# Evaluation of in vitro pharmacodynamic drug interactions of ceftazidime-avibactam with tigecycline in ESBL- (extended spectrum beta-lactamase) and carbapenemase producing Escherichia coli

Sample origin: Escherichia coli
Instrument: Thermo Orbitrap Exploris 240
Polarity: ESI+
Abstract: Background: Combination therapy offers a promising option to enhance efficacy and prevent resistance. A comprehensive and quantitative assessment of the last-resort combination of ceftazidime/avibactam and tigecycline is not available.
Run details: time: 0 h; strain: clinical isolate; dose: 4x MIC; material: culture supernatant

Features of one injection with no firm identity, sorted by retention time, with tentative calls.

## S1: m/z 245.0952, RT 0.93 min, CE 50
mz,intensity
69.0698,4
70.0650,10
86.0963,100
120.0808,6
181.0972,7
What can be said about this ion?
Ion C10H17N2O3S+, likely [M+H]+ of C10H16N2O3S; structure open. Likely class: Carboxylic acids and derivatives. The spectrum may be mixed.
Assigned peaks: 181.0972: C9H13N2O2+ (loss of CH4OS); 120.0808: C8H10N+ (loss of C2H7NO3S); 86.0963: C5H12N+ (loss of C5H5NO3S); 70.0650: C4H8N+ (loss of C6H9NO3S); 69.0698: C5H9+ (loss of C5H8N2O3S)
Ranked candidates for C10H16N2O3S [M+H]+: Cyclo(L-Pro-OMet), C[S+]([O-])CCC1NC(=O)C2CCCN2C1=O: 15%; not listed: 85%

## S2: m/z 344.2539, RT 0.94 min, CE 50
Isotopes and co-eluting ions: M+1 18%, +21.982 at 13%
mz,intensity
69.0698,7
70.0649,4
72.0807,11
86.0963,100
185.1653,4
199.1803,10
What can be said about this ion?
[M+H]+ of C17H33N3O4; a weak lead is Leu-Ile-Val, CCC(C)C(NC(=O)C(N)CC(C)C)C(=O)NC(C(=O)O)C(C)C or something close to it.
Assigned peaks: 199.1803: C11H23N2O+ (loss of C6H11NO3); 86.0963: C5H12N+; 72.0807: C4H10N+; 69.0698: C5H9+
Ranked candidates for C17H33N3O4 [M+H]+: Ile-Ile-Val, CCC(C)C(N)C(=O)NC(C(=O)NC(C(=O)O)C(C)C)C(C)CC: 18%; Leu-Ile-Val, CCC(C)C(NC(=O)C(N)CC(C)C)C(=O)NC(C(=O)O)C(C)C: 7%; Ile-Leu-Val, CCC(C)C(N)C(=O)NC(CC(C)C)C(=O)NC(C(=O)O)C(C)C: 7%; Leu-Leu-Val, CC(C)CC(N)C(=O)NC(CC(C)C)C(=O)NC(C(=O)O)C(C)C: 5%; not listed: 63%

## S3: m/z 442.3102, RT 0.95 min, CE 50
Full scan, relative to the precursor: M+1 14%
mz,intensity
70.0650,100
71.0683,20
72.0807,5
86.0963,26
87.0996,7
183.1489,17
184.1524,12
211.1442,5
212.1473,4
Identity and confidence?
Ion C22H41N4O5+, likely [M+H]+ of C22H40N4O5; structure open. What was isolated is the M+1 isotope of that ion.

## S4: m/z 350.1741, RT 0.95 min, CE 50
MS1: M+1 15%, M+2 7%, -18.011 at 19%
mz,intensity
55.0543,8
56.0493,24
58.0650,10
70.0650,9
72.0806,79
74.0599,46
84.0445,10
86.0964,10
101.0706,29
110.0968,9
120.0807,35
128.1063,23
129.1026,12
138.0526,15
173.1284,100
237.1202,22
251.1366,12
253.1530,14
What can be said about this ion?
[M+H]+ of C14H27N3O5S; a weak lead is Thr-Val-Met, CSCCC(NC(=O)C(NC(=O)C(N)C(C)O)C(C)C)C(=O)O or something close to it. Likely class: Carboxylic acids and derivatives.
Assigned peaks: 173.1284: C8H17N2O2+ (loss of C6H11NO3S); 129.1026: C6H13N2O+; 128.1063: C7H14NO+; 120.0807: C8H10N+; 110.0968: C7H12N+; 101.0706: C4H9N2O+; 86.0964: C5H12N+; 84.0445: C4H6NO+; 74.0599: C3H8NO+; 72.0806: C4H10N+; 70.0650: C4H8N+; 58.0650: C3H8N+; 56.0493: C3H6N+; 55.0543: C4H7+
Ranked candidates for C14H27N3O5S [M+H]+: Thr-Val-Met, CSCCC(NC(=O)C(NC(=O)C(N)C(C)O)C(C)C)C(=O)O: 64%; Val-Thr-Met, CSCCC(NC(=O)C(NC(=O)C(N)C(C)C)C(C)O)C(=O)O: 5%; not listed: 31%

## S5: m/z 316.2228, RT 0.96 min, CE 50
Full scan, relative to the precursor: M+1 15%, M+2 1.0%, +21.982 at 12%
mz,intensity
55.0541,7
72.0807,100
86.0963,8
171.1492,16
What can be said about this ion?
Likely CC(C)C(N)C(=O)NC(C(=O)NC(C(=O)O)C(C)C)C(C)C or a close isomer (C15H29N3O4, [M+H]+). Likely class: Polypeptides.
Assigned peaks: 171.1492: C9H19N2O+ (loss of C6H11NO3); 86.0963: C5H12N+; 72.0807: C4H10N+; 55.0541: C4H7+
Ranked candidates for C15H29N3O4 [M+H]+: CC(C)C(N)C(=O)NC(C(=O)NC(C(=O)O)C(C)C)C(C)C: 77%; not listed: 23%

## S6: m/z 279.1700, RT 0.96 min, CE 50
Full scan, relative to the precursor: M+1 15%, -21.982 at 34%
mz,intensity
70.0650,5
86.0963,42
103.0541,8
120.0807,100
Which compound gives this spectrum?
[M+H]+ of C15H22N2O3; a weak lead is H-Phe-Leu-OH, CC(C)CC(NC(=O)C(N)Cc1ccccc1)C(=O)O or something close to it.
Assigned peaks: 120.0807: C8H10N+ (loss of C7H13NO3); 103.0541: C8H7+ (loss of C7H16N2O3); 86.0963: C5H12N+ (loss of C10H11NO3); 70.0650: C4H8N+

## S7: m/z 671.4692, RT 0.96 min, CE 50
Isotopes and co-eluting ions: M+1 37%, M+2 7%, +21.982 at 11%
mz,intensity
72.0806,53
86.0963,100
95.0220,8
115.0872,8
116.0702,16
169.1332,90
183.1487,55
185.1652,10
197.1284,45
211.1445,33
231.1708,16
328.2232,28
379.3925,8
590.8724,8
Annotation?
Fragments with one fitting formula: 169.1332 C9H17N2O+, 116.0702 C5H10NO2+, 86.0963 C5H12N+, 72.0806 C4H10N+. Commonly read as 86.0963 (leucine or isoleucine immonium), though other structures fit. Ranked ion formulas (unconfirmed): C33H63N6O8+ (score 0.30, explains 75%). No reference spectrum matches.

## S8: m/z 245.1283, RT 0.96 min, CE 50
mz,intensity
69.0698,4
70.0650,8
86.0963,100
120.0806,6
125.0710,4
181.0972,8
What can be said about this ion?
[M+H]+ of C14H16N2O2; a weak lead is cyclo(L-Phe-D-Pro), O=C1NC(Cc2ccccc2)C(=O)N2CCCC12 or something close to it. The spectrum may be mixed.
Assigned peaks: 181.0972: C9H13N2O2+ (loss of C5H4); 120.0806: C8H10N+ (loss of C6H7NO2); 86.0963: C5H12N+ (loss of C9H5NO2); 70.0650: C4H8N+ (loss of C10H9NO2)
Ranked candidates for C14H16N2O2 [M+H]+: cyclo(L-Phe-D-Pro), O=C1NC(Cc2ccccc2)C(=O)N2CCCC12: 44%; not listed: 56%

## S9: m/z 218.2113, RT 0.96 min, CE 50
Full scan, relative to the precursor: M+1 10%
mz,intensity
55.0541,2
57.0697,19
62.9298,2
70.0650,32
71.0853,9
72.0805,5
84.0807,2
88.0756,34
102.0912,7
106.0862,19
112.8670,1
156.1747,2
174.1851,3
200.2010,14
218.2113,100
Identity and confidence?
[M+H]+ of C12H27NO2; best candidate, uncertain: 2-[2-hydroxyethyl(octyl)amino]ethanol, CCCCCCCCN(CCO)CCO. Likely class: Organonitrogen compounds.
Assigned peaks: 218.2113: C12H28NO2+ (precursor); 200.2010: C12H26NO+ (loss of H2O); 174.1851: C10H24NO+ (loss of C2H4O); 156.1747: C10H22N+ (loss of C2H6O2); 106.0862: C4H12NO2+ (loss of C8H16); 102.0912: C5H12NO+ (loss of C7H16O); 88.0756: C4H10NO+ (loss of C8H18O); 84.0807: C5H10N+ (loss of C7H18O2); 72.0805: C4H10N+ (loss of C8H18O2); 71.0853: C5H11+ (loss of C7H17NO2); 70.0650: C4H8N+ (loss of C8H20O2); 57.0697: C4H9+ (loss of C8H19NO2); 55.0541: C4H7+ (loss of C8H21NO2)
Ranked candidates: 2-[2-hydroxyethyl(octyl)amino]ethanol, CCCCCCCCN(CCO)CCO as [M+H]+: 59%; Dodecanoic acid, CCCCCCCCCCCC(=O)O as [M+NH4]+: 7%; not listed: 34%

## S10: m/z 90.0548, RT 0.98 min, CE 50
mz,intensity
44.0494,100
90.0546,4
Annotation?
Ion C3H8NO2+, likely [M+H]+ of C3H7NO2; structure open. A better scan would help confirm this.
Assigned peaks: 90.0546: C3H8NO2+ (precursor); 44.0494: C2H6N+ (loss of CH2O2)
Ranked candidates for C3H7NO2 [M+H]+: Alanine, CC(N)C(=O)O: 31%; Sarcosine, CNCC(=O)O: 3%; not listed: 66%

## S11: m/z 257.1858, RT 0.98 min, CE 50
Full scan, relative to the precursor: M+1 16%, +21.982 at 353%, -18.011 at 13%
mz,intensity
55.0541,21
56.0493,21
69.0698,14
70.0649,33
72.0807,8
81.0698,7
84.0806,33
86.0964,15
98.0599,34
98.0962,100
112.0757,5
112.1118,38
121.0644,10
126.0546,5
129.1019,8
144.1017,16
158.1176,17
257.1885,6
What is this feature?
Ion C13H25N2O3+, likely [M+H]+ of C13H24N2O3; structure open. Likely class: Carboxylic acids and derivatives.
Assigned peaks: 257.1885: C13H25N2O3+ (precursor); 158.1176: C8H16NO2+ (loss of C5H9NO); 144.1017: C7H14NO2+ (loss of C6H11NO); 129.1019: C6H13N2O+ (loss of C7H12O2); 126.0546: C6H8NO2+ (loss of C7H17NO); 121.0644: C8H9O+ (loss of C5H16N2O2); 112.1118: C7H14N+ (loss of C6H11NO3); 112.0757: C6H10NO+ (loss of C7H15NO2); 98.0962: C6H12N+ (loss of C7H13NO3); 98.0599: C5H8NO+ (loss of C8H17NO2); 86.0964: C5H12N+ (loss of C8H13NO3); 84.0806: C5H10N+ (loss of C8H15NO3); 81.0698: C6H9+ (loss of C7H16N2O3); 72.0807: C4H10N+ (loss of C9H15NO3); 70.0649: C4H8N+ (loss of C9H17NO3); 69.0698: C5H9+ (loss of C8H16N2O3); 56.0493: C3H6N+; 55.0541: C4H7+

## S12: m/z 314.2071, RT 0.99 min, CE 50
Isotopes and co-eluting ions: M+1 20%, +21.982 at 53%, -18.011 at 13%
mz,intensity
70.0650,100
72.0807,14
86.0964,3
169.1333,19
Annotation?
[M+H]+ of C15H27N3O4; a weak lead is Pro-Val-Val, CC(C)C(NC(=O)C(NC(=O)C1CCCN1)C(C)C)C(=O)O or something close to it.
Assigned peaks: 169.1333: C9H17N2O+ (loss of C6H11NO3); 72.0807: C4H10N+; 70.0650: C4H8N+
Ranked candidates for C15H27N3O4 [M+H]+: Pro-Val-Val, CC(C)C(NC(=O)C(NC(=O)C1CCCN1)C(C)C)C(=O)O: 67%; not listed: 33%

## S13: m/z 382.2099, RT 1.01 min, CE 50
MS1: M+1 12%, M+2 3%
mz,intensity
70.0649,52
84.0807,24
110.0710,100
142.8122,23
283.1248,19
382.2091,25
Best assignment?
[M+K]+ of C17H33N3O4; a weak lead is Leu-Ile-Val, CCC(C)C(NC(=O)C(N)CC(C)C)C(=O)NC(C(=O)O)C(C)C or something close to it. Another ion of the same compound would help confirm this.
Assigned peaks: 382.2091: C17H33KN3O4+ (precursor); 110.0710: C5H8N3+; 84.0807: C5H10N+; 70.0649: C4H8N+

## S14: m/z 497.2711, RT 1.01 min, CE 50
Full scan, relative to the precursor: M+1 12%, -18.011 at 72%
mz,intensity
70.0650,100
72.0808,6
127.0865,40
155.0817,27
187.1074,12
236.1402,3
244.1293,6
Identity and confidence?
[M+H]+ of C22H36N6O7; a weak lead is CC(NC(=O)C1CCCN1C(=O)CNC(=O)C(NC(=O)C1CCCN1C(=O)CN)C(C)C)C(=O)O or something close to it. Likely class: Polypeptides.
Assigned peaks: 244.1293: C10H18N3O4+; 187.1074: C8H15N2O3+; 155.0817: C7H11N2O2+; 127.0865: C6H11N2O+; 72.0808: C4H10N+; 70.0650: C4H8N+
Ranked candidates for C22H36N6O7 [M+H]+: CC(NC(=O)C1CCCN1C(=O)CNC(=O)C(NC(=O)C1CCCN1C(=O)CN)C(C)C)C(=O)O: 41%; not listed: 59%

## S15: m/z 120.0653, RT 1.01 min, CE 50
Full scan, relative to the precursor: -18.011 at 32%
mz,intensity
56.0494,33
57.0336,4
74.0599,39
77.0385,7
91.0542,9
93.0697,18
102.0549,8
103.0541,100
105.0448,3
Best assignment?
The ion is C4H10NO3+.
